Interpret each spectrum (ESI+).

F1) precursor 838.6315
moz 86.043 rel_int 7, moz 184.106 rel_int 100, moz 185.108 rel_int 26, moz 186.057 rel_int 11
Tentative composition C48H89NO8P+. Some main peaks are unassigned, so the spectrum may be mixed. RT = 26.6 min

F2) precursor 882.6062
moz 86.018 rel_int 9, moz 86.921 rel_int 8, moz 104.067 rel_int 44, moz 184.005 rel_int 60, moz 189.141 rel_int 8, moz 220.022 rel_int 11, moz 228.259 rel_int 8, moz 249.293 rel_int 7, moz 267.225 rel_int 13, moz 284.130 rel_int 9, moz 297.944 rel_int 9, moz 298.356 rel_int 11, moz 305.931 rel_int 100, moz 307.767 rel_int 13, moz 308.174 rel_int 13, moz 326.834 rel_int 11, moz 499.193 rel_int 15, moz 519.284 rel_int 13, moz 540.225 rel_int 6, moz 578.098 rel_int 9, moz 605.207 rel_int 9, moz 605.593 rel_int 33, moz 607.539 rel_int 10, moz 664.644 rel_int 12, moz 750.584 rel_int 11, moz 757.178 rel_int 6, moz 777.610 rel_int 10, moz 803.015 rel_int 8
Tentative composition C45H89NO13P+. A better scan would help confirm this. RT = 26.7 min

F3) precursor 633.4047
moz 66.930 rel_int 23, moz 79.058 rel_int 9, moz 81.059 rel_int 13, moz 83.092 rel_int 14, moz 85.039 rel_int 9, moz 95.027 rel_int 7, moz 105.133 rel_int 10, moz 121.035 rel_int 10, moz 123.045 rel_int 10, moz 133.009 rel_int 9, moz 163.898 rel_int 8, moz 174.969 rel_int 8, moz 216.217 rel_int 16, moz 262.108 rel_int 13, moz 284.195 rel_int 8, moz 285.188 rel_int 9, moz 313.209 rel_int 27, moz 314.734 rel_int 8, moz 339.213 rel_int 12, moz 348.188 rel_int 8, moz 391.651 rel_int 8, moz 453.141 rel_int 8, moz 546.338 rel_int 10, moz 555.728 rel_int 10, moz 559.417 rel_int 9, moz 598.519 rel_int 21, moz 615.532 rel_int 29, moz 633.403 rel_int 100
No annotation. RT = 26.7 min

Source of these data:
Sample origin: Homo sapiens
MS platform: Orbitrap Eclipse
Sample: material: plasma (NIST SRM 1950 reference material); method: MS/MS in quadrupole linear ion trap
Dataset: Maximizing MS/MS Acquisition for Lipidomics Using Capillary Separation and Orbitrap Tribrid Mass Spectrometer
